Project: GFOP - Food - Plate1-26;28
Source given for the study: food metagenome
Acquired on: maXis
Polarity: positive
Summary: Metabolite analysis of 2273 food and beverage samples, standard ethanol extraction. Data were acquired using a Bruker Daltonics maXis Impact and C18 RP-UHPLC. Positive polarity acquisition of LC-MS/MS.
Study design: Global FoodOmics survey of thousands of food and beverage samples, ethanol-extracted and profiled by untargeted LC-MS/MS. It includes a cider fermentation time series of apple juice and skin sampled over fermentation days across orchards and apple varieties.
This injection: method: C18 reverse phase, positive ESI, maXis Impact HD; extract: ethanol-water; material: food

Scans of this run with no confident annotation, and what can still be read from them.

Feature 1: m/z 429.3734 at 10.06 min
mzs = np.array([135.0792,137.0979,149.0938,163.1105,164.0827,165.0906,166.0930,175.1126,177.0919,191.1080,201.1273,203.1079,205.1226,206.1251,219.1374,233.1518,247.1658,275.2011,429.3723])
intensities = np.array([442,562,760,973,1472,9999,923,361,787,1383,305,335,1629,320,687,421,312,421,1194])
annotation = ["","","","","C10H12O2+•","C10H13O2+","","","C11H13O2+","","","","C13H17O2+","","C14H19O2+","","","C18H27O2+","C29H49O2+ precursor"]
Identity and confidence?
The ion is C29H49O2+. This scan alone may not settle the call. (p = 0.97)

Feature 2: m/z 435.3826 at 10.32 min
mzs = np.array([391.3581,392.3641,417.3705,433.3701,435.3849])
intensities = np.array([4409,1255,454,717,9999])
annotation = ["C26H47O2+","","","","C28H51O3+ precursor"]
What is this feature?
Best ion formula, uncertain: C28H51O3+. (p = 0.73)

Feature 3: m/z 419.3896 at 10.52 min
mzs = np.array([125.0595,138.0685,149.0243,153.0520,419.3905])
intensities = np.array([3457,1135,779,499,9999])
annotation = ["C7H9O2+","C8H10O2+•","","","C28H51O2+ precursor"]
What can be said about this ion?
C28H51O2+; most likely C28H50O2 as [M+H]+. No structure assigned. This scan alone may not settle the call. (p = 0.73).
Structure candidates for C28H50O2 [M+H]+, most likely first: CCCCCCCCCCCCCCCCCCCCCc1cc(O)cc(OC)c1 0.15; 5-henicosyl-2-methylbenzene-1,3-diol, CCCCCCCCCCCCCCCCCCCCCc1cc(O)c(C)c(O)c1 0.14; something else 0.71

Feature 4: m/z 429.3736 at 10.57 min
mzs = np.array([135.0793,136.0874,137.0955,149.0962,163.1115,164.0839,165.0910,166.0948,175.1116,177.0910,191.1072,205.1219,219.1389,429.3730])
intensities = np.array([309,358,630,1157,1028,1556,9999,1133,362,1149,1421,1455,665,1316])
annotation = ["","","C9H13O+","C10H13O+","C11H15O+","C10H12O2+•","C10H13O2+","","","C11H13O2+","C12H15O2+","C13H17O2+","C14H19O2+","C29H49O2+ precursor"]
Which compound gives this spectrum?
C29H49O2+; most likely C29H48O2 as [M+H]+. No structure assigned. Class: Prenol lipids. (p = 0.74).
Structure candidates for C29H48O2 [M+H]+, most likely first: C=C(C)CCCC(C)CCCC(C)CCCC1(C)CCc2c(C)c(O)c(C)c(C)c2O1 0.30; C=C(C)C(CCC(C)CCCC(C)C)CCC1(C)CCc2c(C)c(O)c(C)c(C)c2O1 0.03; something else 0.67

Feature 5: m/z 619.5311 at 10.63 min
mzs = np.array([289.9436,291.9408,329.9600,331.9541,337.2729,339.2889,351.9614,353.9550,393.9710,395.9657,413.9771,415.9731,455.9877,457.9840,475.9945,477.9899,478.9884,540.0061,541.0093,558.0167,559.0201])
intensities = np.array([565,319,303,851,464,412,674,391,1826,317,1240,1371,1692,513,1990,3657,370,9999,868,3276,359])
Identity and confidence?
The ion is C39H71O5+. Some main peaks are unassigned, so the spectrum may be mixed.

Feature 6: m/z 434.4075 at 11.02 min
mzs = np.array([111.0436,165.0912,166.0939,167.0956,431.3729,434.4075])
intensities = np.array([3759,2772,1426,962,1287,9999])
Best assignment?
Tentatively 5-Tricosyl-1,3-benzenediol, CCCCCCCCCCCCCCCCCCCCCCCc1cc(O)cc(O)c1 or a related isomer (C29H52O2, [M+H]+). The selected precursor is its M+1 isotope peak. (p = 0.65)

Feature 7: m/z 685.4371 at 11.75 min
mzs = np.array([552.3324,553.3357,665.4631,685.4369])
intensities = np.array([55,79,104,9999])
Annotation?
Best ion formula, uncertain: C42H63NaO4P+. This ion alone may not settle the call.

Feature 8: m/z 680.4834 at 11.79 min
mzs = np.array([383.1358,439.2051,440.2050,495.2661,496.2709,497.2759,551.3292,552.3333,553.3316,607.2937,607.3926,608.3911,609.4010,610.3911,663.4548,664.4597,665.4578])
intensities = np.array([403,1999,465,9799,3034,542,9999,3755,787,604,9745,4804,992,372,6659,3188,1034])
annotation = ["","C26H32O4P+","","C30H40O4P+","","","C34H48O4P+","","","","C38H56O4P+","","","","C42H64O4P+","",""]
Annotation?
Likely Tris(2,4-di-tert-butylphenyl)phosphate, CC(C)(C)c1ccc(OP(=O)(Oc2ccc(C(C)(C)C)cc2C(C)(C)C)Oc2ccc(C(C)(C)C)cc2C(C)(C)C)c(C(C)(C)C)c1 (C42H63O4P, [M+NH4]+). Class: Organic phosphoric acids and derivatives. (p = 0.80).
Structure candidates for C42H63O4P [M+NH4]+, most likely first: Tris(2,4-di-tert-butylphenyl)phosphate, CC(C)(C)c1ccc(OP(=O)(Oc2ccc(C(C)(C)C)cc2C(C)(C)C)Oc2ccc(C(C)(C)C)cc2C(C)(C)C)c(C(C)(C)C)c1 0.80; something else 0.20

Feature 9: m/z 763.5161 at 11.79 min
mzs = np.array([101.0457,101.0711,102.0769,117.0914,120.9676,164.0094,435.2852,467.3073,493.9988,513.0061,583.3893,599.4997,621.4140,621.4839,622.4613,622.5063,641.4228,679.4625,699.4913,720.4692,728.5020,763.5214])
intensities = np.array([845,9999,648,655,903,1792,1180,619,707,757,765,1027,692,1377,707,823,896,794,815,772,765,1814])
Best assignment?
Fragments with one fitting formula: 117.0914 C6H13O2+, 101.0711 C4H9N2O+. No confident formula. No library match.

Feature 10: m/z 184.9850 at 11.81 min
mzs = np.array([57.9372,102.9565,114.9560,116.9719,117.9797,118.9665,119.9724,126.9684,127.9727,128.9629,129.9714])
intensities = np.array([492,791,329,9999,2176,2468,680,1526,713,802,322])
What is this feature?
Likely inorganic or metal-containing ion. (p = 0.80)

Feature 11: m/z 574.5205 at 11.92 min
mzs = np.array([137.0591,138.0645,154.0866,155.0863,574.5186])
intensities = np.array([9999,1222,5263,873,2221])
annotation = ["C8H9O2+","","C8H12NO2+","C12H11+","C37H68NO3+ precursor"]
Which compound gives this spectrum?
Tentatively CCCCCCCCCCCCCCCCCCCCCCCCCCCCC(=O)NCCc1ccc(O)c(O)c1 or a related isomer (C37H67NO3, [M+H]+). (p = 0.53).
Structure candidates for C37H67NO3 [M+H]+, most likely first: CCCCCCCCCCCCCCCCCCCCCCCCCCCCC(=O)NCCc1ccc(O)c(O)c1 0.53; something else 0.47

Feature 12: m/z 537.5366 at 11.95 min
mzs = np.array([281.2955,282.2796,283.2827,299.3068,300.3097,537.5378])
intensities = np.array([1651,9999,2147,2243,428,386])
annotation = ["C18H37N2+","C18H36NO+","","C18H39N2O+","","C34H69N2O2+ precursor"]
Identity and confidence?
Tentatively N-[2-(hexadecanoylamino)ethyl]hexadecanamide, CCCCCCCCCCCCCCCC(=O)NCCNC(=O)CCCCCCCCCCCCCCC or a related isomer (C34H68N2O2, [M+H]+). (p = 0.68).
Structure candidates for C34H68N2O2 [M+H]+, most likely first: N-[2-(hexadecanoylamino)ethyl]hexadecanamide, CCCCCCCCCCCCCCCC(=O)NCCNC(=O)CCCCCCCCCCCCCCC 0.68; something else 0.32

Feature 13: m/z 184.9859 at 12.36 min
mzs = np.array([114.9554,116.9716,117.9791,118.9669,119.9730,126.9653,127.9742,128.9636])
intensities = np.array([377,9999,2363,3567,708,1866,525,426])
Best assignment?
Likely inorganic or metal-containing ion. (p = 0.80)

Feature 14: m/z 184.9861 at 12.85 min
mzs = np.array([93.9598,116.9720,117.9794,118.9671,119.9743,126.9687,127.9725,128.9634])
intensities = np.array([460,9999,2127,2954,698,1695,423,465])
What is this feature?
Likely inorganic or metal-containing ion. (p = 0.80)

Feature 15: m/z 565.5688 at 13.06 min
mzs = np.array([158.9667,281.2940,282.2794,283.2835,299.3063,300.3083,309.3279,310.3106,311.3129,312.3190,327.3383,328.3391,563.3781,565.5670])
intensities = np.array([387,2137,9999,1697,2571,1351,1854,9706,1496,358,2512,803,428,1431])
annotation = ["","C18H37N2+","C18H36NO+","","C18H39N2O+","","C20H41N2+","C20H40NO+","","","C20H43N2O+","","","C36H73N2O2+ precursor"]
Identity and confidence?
Tentatively N-[2-(hexadecanoylamino)ethyl]octadecanamide, CCCCCCCCCCCCCCCCCC(=O)NCCNC(=O)CCCCCCCCCCCCCCC or a related isomer (C36H72N2O2, [M+H]+). (p = 0.64).
Structure candidates for C36H72N2O2 [M+H]+, most likely first: N-[2-(hexadecanoylamino)ethyl]octadecanamide, CCCCCCCCCCCCCCCCCC(=O)NCCNC(=O)CCCCCCCCCCCCCCC 0.64; something else 0.36

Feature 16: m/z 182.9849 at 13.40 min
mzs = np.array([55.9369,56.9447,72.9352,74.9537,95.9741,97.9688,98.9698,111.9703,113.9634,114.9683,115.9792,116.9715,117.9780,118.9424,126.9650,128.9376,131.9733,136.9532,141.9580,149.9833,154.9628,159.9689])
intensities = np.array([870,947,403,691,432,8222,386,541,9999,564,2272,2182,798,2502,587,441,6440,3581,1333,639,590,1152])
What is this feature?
Likely inorganic or metal-containing ion. (p = 0.80)
